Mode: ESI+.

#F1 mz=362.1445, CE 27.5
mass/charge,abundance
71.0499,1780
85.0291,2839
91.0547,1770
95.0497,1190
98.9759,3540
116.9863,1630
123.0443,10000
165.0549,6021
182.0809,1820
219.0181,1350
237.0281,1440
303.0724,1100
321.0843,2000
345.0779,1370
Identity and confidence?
Ion formula probably C15H24NO9+. Estimated probability 0.84.
Peak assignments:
  m/z 303.0724 C12H15O9+
  m/z 182.0809 C9H12NO3+
  m/z 165.0549 C9H9O3+
  m/z 123.0443 C7H7O2+
  m/z 95.0497 C6H7O+
  m/z 91.0547 C7H7+
  m/z 85.0291 C4H5O2+
  m/z 71.0499 C4H7O+

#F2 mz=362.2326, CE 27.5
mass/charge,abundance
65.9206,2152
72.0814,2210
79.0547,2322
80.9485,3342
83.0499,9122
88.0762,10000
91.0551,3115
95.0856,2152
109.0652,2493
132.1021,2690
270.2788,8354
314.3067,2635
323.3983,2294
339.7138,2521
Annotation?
Ion formula probably C21H32NO4+. Estimated probability 0.88.
Peak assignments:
  m/z 132.1021 C6H14NO2+
  m/z 109.0652 C7H9O+
  m/z 95.0856 C7H11+
  m/z 91.0551 C7H7+
  m/z 88.0762 C4H10NO+
  m/z 83.0499 C5H7O+
  m/z 79.0547 C6H7+
  m/z 72.0814 C4H10N+

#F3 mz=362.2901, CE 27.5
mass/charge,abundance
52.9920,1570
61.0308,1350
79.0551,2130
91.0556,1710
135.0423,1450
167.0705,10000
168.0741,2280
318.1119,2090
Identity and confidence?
Tentative formulas, best first: C19H40NO5+ 0.14.

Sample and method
Source given for the study: Platycodon grandiflorus
Instrument: Q Exactive
Title: Reference metabolome of Platycodon grandiflorus, several tissues, redundant spectra removed
